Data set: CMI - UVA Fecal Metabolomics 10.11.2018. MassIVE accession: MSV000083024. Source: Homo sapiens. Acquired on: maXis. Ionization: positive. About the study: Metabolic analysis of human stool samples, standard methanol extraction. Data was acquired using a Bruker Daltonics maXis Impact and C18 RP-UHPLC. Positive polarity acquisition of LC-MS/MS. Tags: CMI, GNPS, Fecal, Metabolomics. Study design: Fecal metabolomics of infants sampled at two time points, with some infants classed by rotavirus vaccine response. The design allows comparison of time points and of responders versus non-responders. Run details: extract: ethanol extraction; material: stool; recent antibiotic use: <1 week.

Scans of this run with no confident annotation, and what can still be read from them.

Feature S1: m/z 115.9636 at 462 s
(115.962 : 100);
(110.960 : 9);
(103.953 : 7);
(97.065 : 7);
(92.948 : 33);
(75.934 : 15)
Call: Reads as inorganic or metal-containing ion.

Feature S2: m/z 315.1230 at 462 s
(295.236 : 8);
(281.179 : 7);
(273.941 : 6);
(271.951 : 7);
(219.950 : 8);
(218.200 : 9);
(183.098 : 6);
(165.054 : 6) <C9H9O3+ (C9H10O2 lost)>;
(150.064 : 19);
(149.060 : 100) <C9H9O2+ (C9H10O3 lost)>;
(149.033 : 8);
(143.035 : 10);
(142.112 : 10);
(133.978 : 8);
(120.076 : 6);
(115.057 : 7);
(109.100 : 7);
(105.032 : 33) <C7H5O+>
Call: Likely Diethylene glycol dibenzoate, O=C(OCCOCCOC(=O)c1ccccc1)c1ccccc1 or a close isomer (C18H18O5, [M+H]+).
Possible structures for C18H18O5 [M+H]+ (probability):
- Diethylene glycol dibenzoate, O=C(OCCOCCOC(=O)c1ccccc1)c1ccccc1 0.45
- something else 0.55

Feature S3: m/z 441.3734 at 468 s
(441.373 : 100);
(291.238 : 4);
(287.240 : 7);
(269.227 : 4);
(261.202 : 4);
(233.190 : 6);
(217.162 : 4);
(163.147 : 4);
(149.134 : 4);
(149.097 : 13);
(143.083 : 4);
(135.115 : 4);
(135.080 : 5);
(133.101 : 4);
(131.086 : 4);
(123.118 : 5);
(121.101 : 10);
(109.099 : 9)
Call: Likely formula C30H48O2 ([M+H]+, ion C30H49O2+).

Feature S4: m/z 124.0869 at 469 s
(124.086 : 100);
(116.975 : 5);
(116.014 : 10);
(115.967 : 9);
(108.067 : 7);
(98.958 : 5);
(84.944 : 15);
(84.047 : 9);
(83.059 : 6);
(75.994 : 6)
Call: Tentative composition C6H10N3+. A better scan would help confirm this.

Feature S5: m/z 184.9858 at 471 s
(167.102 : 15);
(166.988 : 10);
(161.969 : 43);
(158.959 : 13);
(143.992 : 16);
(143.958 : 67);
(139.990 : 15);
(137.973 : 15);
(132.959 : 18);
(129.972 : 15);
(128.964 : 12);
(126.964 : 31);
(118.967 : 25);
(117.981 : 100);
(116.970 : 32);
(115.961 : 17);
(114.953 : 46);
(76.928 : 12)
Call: Reads as inorganic or metal-containing ion.

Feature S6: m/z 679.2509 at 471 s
(632.165 : 14);
(599.869 : 13);
(371.231 : 14);
(366.136 : 18);
(366.092 : 22);
(365.137 : 85) <C22H21O5+>;
(338.109 : 27) <C13H16N5O6+>;
(337.104 : 51);
(284.989 : 15);
(233.179 : 16);
(229.108 : 14) <C12H13N4O+>;
(175.133 : 24) <C9H19O3+>;
(173.984 : 14);
(166.136 : 22);
(115.075 : 23) <C6H11O2+>;
(111.111 : 19);
(108.085 : 100);
(87.045 : 36) <C4H7O2+>
Call: Tentative composition C36H35N6O8+. A better scan would help confirm this.

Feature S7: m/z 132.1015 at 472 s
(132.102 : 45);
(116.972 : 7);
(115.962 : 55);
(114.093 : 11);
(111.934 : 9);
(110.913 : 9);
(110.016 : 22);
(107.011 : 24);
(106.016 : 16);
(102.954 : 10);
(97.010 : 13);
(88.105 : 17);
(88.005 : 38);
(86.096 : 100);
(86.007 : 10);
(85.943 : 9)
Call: Ion formula C6H14NO2+; adduct and structure open. A better scan would help confirm this. Much of the strong signal is not assigned to this ion.

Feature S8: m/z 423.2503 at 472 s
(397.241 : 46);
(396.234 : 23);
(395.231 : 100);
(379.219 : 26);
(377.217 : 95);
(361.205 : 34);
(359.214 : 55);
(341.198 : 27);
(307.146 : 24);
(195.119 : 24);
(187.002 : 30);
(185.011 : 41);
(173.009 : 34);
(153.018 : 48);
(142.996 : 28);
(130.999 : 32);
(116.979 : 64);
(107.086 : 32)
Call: Tentative composition C25H36NaO4+. Much of the strong signal is not assigned to this ion.

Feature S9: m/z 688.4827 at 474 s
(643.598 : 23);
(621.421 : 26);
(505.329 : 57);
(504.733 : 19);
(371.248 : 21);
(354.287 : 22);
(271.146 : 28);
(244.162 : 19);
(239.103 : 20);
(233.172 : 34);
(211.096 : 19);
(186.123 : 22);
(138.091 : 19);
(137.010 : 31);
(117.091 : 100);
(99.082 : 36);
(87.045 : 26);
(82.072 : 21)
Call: Small ions: 138.091 C8H12NO+, 117.091 C6H13O2+, 87.045 C4H7O2+.

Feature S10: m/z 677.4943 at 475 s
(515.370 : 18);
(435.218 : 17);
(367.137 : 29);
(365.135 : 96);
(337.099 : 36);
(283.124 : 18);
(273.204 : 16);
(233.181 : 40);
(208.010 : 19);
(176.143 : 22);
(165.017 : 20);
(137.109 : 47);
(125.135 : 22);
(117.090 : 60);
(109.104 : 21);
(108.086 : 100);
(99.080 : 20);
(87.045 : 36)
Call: Small ions: 99.080 C6H11O+, 87.045 C4H7O2+.

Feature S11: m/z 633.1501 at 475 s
(633.151 : 100) <C33H31Cl2N4O3S+ (precursor)>;
(630.479 : 4);
(585.750 : 3);
(432.090 : 4);
(431.087 : 4) <C26H20ClO2S+>;
(414.301 : 9);
(373.107 : 8);
(372.101 : 6);
(371.099 : 6);
(357.063 : 5) <C15H17Cl2N3O3+•>;
(355.066 : 7);
(300.073 : 4) <C18H17ClS+•>;
(285.006 : 4);
(268.999 : 5);
(267.007 : 4);
(226.042 : 4);
(225.043 : 5);
(223.066 : 9) <C8H16ClN2OS+>
Call: Tentative composition C33H31Cl2N4O3S+. A better scan would help confirm this.

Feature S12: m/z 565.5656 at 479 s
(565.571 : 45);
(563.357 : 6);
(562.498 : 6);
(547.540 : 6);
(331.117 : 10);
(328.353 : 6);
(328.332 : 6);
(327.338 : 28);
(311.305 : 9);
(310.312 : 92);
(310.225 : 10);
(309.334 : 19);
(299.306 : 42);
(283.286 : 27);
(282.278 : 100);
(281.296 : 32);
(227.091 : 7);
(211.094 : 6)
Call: Ion formula C36H73N2O2+; adduct and structure open. A better scan would help confirm this.

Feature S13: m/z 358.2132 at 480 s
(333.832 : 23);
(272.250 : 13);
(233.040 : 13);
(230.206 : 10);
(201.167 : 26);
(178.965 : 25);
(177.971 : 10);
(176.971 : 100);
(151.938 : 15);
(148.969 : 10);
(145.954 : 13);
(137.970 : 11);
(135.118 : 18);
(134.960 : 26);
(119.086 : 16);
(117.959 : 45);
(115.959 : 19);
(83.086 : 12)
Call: Small ions: 119.086 C9H11+, 83.086 C6H11+.

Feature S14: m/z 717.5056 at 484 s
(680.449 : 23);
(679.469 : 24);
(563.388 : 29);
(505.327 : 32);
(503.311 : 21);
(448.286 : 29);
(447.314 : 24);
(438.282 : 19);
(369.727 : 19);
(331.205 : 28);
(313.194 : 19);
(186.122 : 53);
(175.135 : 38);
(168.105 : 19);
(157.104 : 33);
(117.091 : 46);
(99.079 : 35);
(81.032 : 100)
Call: Small ions: 117.091 C6H13O2+.

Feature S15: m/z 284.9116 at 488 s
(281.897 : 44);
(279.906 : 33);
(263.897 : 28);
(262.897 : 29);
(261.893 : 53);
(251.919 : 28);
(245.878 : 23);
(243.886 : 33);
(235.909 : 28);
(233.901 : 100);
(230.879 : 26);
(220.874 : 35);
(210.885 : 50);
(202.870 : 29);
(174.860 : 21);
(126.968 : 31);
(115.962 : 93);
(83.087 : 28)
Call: Reads as inorganic or metal-containing ion.

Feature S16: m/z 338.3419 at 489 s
(338.343 : 100) <C22H44NO+ (precursor)>;
(322.322 : 7);
(321.318 : 27);
(303.307 : 17);
(226.215 : 10);
(156.138 : 8) <C9H18NO+ (C13H26 lost)>;
(153.164 : 8) <C11H21+ (C11H23NO lost)>;
(142.122 : 8) <C8H16NO+ (C14H28 lost)>;
(139.112 : 8) <C9H15O+ (C13H29N lost)>;
(128.106 : 10) <C7H14NO+>;
(111.116 : 25) <C8H15+>;
(109.101 : 11) <C8H13+>;
(100.076 : 13) <C5H10NO+>;
(97.101 : 19) <C7H13+>;
(97.064 : 7) <C6H9O+>;
(85.100 : 11) <C6H13+>;
(83.084 : 20);
(81.071 : 14)
Call: Tentatively the lipid FA 22:1 amide (C22H43NO, [M+H]+).

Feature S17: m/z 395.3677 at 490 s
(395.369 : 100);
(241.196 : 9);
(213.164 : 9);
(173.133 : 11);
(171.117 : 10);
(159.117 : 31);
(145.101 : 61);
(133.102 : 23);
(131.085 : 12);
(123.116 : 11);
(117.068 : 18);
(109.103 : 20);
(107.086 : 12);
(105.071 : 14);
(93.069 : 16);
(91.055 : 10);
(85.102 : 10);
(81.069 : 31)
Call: Small ions: 173.133 C13H17+, 171.117 C13H15+, 145.101 C11H13+, 133.102 C10H13+, 131.085 C10H11+, 123.116 C9H15+, 107.086 C8H11+, 93.069 C7H9+, 91.055 C7H7+, 81.069 C6H9+. Commonly read as 91.055 (benzyl or tropylium), though other structures fit.

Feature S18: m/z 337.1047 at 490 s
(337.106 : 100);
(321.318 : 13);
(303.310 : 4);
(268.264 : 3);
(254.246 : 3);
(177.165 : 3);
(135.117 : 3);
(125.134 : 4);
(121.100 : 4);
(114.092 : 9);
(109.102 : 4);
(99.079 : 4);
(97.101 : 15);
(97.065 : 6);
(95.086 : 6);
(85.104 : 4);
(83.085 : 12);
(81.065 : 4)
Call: Small ions: 135.117 C10H15+, 97.101 C7H13+, 97.065 C6H9O+, 83.085 C6H11+.

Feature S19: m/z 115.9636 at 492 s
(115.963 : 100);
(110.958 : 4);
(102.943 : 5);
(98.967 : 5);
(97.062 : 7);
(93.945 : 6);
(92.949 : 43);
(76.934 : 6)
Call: Reads as inorganic or metal-containing ion.

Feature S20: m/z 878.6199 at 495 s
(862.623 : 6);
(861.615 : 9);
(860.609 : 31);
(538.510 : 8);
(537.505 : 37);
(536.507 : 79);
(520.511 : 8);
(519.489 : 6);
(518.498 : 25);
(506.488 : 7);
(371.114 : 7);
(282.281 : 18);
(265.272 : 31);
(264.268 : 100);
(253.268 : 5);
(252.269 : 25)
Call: Tentatively the lipid Hex2Cer 34:1;O3 (C46H87NO14, [M+H]+).

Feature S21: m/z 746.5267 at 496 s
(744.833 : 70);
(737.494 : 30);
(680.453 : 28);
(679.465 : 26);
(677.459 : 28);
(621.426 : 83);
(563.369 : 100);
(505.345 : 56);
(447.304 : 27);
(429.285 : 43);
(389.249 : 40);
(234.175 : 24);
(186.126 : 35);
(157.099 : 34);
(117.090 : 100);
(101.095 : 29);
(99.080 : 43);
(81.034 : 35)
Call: Small ions: 99.080 C6H11O+, 81.034 C5H5O+.

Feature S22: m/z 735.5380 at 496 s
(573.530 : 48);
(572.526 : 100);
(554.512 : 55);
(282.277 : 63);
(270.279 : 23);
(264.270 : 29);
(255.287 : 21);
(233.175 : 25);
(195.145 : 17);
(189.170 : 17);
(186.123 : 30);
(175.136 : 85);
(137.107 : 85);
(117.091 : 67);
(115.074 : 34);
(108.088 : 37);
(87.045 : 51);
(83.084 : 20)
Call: Small ions: 137.107 C8H13N2+, 117.091 C6H13O2+.

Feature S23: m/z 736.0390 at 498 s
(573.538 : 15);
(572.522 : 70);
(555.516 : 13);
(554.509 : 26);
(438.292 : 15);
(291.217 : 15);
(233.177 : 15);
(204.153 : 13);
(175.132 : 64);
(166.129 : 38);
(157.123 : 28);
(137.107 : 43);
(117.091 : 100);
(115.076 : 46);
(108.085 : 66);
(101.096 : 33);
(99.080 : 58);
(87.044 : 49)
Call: Small ions: 157.123 C9H17O2+, 137.107 C8H13N2+, 117.091 C6H13O2+, 115.076 C6H11O2+, 101.096 C6H13O+, 99.080 C6H11O+, 87.044 C4H7O2+.

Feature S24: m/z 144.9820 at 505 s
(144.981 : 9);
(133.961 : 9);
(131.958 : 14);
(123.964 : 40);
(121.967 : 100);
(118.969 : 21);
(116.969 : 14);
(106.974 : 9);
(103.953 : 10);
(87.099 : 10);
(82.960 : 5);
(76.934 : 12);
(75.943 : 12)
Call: Reads as inorganic or metal-containing ion.

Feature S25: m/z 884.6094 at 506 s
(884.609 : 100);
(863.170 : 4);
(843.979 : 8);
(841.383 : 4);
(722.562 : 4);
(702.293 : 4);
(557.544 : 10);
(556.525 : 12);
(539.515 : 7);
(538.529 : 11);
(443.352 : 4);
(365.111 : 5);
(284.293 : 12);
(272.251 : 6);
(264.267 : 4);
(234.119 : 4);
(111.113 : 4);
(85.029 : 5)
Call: Ion formula C46H87NNaO13+; adduct and structure open. This ion alone may not settle the call.
